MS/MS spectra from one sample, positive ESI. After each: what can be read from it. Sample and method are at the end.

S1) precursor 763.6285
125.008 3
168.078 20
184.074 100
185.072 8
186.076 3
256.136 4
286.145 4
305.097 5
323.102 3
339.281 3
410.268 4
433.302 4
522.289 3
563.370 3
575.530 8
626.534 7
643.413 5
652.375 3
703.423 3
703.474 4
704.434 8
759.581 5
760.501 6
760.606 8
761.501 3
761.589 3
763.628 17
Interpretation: Tentatively the lipid PC O-34:1 (C42H84NO7P, [M+NH4]+). (p = 0.58). Observed at 612 s.
Peak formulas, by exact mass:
  168.078 = C5H15NO3P+
  184.074 = C5H15NO4P+
  763.628 = C42H88N2O7P+ (precursor)

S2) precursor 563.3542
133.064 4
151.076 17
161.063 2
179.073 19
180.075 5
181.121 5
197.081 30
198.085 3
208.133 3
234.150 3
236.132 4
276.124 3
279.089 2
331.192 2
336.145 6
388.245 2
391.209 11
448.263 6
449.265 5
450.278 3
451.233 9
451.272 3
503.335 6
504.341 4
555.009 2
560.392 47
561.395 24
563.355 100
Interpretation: Ion formula probably C30H52NaO8+. Observed at 613 s.

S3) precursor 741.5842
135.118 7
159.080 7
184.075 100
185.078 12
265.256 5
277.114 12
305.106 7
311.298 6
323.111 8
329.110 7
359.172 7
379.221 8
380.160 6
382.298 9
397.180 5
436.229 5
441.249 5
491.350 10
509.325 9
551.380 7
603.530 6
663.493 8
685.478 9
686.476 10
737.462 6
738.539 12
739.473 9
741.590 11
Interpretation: Ion formula probably C42H82N2O6P+. This scan alone may not settle the call. (p = 0.59). Observed at 614 s.
Peak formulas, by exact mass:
  135.118 = C10H15+
  159.080 = C11H11O+
  359.172 = C16H28N2O5P+
  491.350 = C26H52O6P+
  741.590 = C42H82N2O6P+ (precursor)

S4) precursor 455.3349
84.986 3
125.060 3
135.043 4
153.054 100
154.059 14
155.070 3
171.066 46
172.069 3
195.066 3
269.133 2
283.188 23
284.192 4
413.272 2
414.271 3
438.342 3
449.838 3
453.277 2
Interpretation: Ion formula probably C26H47O6+. Another ion of the same compound would help confirm this. (p = 0.61). Observed at 617 s.
Peak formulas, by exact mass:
  153.054 = C8H9O3+
  171.066 = C8H11O4+

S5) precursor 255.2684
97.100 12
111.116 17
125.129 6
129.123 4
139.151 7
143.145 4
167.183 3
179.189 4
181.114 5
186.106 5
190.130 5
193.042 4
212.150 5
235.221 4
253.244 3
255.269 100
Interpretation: Ion formula probably C17H35O+. Observed at 621 s.

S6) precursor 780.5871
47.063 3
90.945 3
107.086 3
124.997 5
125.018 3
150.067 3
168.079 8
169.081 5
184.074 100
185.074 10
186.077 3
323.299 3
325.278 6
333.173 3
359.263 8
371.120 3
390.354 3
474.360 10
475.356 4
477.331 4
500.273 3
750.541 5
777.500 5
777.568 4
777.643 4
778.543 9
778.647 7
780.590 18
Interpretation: Ion formula probably C45H83NO7P+. Observed at 622 s.
Peak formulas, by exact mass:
  168.079 = C5H15NO3P+
  184.074 = C5H15NO4P+
  474.360 = C29H48NO4+
  475.356 = C26H52O5P+
  750.541 = C43H77NO7P+ (C2H6 lost)
  780.590 = C45H83NO7P+ (precursor)

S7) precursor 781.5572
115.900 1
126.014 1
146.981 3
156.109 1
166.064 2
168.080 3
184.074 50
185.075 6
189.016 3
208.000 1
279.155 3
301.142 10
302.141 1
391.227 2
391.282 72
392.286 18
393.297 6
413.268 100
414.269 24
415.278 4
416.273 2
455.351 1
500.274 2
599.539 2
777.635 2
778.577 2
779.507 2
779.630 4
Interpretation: Ion formula C44H79NO8P+; adduct and structure open. Class: Glycerophospholipids. What was isolated is the M+1 isotope of that ion. (p = 0.96). Observed at 629 s.

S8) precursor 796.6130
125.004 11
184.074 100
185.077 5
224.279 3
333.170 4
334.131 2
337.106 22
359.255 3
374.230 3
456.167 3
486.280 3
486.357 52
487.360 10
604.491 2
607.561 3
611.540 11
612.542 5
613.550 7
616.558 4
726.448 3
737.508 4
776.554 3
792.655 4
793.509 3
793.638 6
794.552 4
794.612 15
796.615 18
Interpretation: Tentatively the lipid PC O-38:5 (C46H84NO7P, [M+H]+). What was isolated is the M+2 isotope of that ion. (p = 0.51). Observed at 631 s.

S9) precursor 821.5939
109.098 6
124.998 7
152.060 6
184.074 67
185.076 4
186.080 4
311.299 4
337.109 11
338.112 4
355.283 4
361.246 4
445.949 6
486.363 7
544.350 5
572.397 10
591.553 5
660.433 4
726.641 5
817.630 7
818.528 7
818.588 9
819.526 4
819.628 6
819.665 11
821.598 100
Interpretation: Tentatively the lipid PS 37:1 (C43H82NO10P, [M+NH4]+). This scan alone may not settle the call. (p = 0.68). Observed at 632 s.
Peak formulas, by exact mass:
  124.998 = C4HN2O3+
  184.074 = C5H15NO4P+
  355.283 = C21H39O4+
  821.598 = C43H86N2O10P+ (precursor)

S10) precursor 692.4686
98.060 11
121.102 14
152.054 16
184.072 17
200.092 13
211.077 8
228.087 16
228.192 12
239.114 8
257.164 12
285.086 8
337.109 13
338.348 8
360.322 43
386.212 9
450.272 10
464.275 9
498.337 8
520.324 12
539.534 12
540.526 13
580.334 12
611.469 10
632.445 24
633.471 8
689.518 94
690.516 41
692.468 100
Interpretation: Mass differences fit C2H4O2 to 632.445. Low-mass fragments fit 121.102 C9H13+. Observed at 636 s.

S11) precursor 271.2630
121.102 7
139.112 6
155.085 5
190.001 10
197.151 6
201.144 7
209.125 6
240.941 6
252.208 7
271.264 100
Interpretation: Ion formula probably C17H35O2+. Observed at 640 s.

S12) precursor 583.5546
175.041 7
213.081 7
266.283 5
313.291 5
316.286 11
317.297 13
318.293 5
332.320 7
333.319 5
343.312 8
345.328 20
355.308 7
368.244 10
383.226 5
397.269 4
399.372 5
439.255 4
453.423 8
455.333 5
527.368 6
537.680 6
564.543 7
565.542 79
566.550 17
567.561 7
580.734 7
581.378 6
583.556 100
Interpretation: Ranked ion formulas (unconfirmed): C39H71N2O+ 0.88. Top candidate: [M+H]+ of C39H70N2O. Assuming C39H71N2O+: assigned ions: 565.542 C39H69N2+, 453.423 C31H53N2+, 399.372 C27H47N2+, 345.328 C23H41N2+, 343.312 C23H39N2+, 333.319 C23H41O+, 317.297 C21H37N2+, 313.291 C23H37+, 266.283 C18H36N+. Observed at 640 s.

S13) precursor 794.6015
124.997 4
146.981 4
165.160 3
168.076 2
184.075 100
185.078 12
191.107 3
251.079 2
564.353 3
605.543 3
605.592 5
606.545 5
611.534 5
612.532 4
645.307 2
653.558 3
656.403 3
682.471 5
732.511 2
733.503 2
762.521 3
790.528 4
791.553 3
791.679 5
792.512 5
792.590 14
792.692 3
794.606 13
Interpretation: C46H85NO7P+; most likely C46H84NO7P as [M+H]+. No structure assigned. (p = 0.95). Observed at 643 s.
Peak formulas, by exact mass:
  606.545 = C38H72NO4+ (C8H13O3P lost)
  794.606 = C46H85NO7P+ (precursor)

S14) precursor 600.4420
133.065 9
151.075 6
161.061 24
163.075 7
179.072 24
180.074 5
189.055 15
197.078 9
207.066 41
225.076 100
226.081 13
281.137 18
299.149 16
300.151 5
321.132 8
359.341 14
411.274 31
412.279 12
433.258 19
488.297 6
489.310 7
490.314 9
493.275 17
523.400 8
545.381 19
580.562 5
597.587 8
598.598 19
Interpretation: Ion formula probably C33H62NO8+. Another ion of the same compound would help confirm this. (p = 0.59). Observed at 654 s.
Peak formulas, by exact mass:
  133.065 = C9H9O+
  151.075 = C9H11O2+
  161.061 = C10H9O2+
  163.075 = C10H11O2+
  179.072 = C10H11O3+
  189.055 = C11H9O3+
  207.066 = C11H11O4+
  225.076 = C11H13O5+
  281.137 = C15H21O5+
  299.149 = C15H23O6+
  321.132 = C17H21O6+
  411.274 = C23H39O6+ (C10H23NO2 lost)
  523.400 = C31H55O6+ (C2H7NO2 lost)

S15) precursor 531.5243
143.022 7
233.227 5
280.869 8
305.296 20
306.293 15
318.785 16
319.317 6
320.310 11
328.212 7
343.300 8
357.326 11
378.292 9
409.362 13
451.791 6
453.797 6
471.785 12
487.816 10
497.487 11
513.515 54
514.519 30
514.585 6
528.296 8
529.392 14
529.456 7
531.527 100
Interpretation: Mass differences fit H2O to 513.515. Ranked ion formulas (unconfirmed): C35H67N2O+ 0.62. Top candidate: [M+H]+ of C35H66N2O. Assuming C35H67N2O+: peaks explained: 513.515 C35H65N2+, 497.487 C34H61N2+, 305.296 C20H37N2+, 233.227 C17H29+. Observed at 667 s.

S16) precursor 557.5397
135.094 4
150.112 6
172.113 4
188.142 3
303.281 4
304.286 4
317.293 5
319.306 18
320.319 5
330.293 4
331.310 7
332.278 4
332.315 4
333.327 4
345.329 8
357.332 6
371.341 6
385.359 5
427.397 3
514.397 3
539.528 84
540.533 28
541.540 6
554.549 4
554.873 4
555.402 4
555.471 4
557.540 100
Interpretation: Mass differences fit H2O to 539.528. Low-mass fragments fit 150.112 C6H16NO3+. Observed at 679 s.

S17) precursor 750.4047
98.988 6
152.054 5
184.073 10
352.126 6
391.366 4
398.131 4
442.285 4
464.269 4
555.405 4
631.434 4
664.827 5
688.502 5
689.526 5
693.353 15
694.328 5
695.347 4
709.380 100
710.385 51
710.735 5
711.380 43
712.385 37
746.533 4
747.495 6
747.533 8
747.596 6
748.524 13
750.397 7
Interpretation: Ranked ion formulas (unconfirmed): C37H61NNaO13+ 0.09. Observed at 683 s.

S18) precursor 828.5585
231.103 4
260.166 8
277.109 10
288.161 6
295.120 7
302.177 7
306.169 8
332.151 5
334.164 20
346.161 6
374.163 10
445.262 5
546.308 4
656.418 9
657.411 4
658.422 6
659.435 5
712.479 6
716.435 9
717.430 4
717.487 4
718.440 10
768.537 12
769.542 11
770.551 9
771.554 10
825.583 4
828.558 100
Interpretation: Tentatively the lipid PC 38:6 (C46H80NO8P, [M+Na]+). Another ion of the same compound would help confirm this. (p = 0.56). Observed at 689 s.
Peak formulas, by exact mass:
  231.103 = C14H15O3+
  260.166 = C16H22NO2+
  277.109 = C15H17O5+
  288.161 = C17H22NO3+
  332.151 = C18H22NO5+
  828.558 = C46H80NNaO8P+ (precursor)

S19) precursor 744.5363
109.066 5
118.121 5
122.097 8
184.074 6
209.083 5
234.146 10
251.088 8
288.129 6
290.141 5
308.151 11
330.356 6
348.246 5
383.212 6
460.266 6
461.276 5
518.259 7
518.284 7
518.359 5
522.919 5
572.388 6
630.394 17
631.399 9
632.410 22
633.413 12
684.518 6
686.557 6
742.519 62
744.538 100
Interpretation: Mass differences fit C2H4O2 to 684.518. Low-mass fragments fit 122.097 C8H12N+. Observed at 692 s.

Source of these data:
Organism or sample type: Tunicata
Instrument: Bruker Maxis qTOF
Preparation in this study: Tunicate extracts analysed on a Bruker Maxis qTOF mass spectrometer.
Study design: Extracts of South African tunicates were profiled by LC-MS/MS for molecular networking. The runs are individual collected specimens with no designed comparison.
Method: Bruker Maxis qTOF
Material: tunicate extract
Setting: South Africa marine collection
Project: South African Tunicate Collection
MassIVE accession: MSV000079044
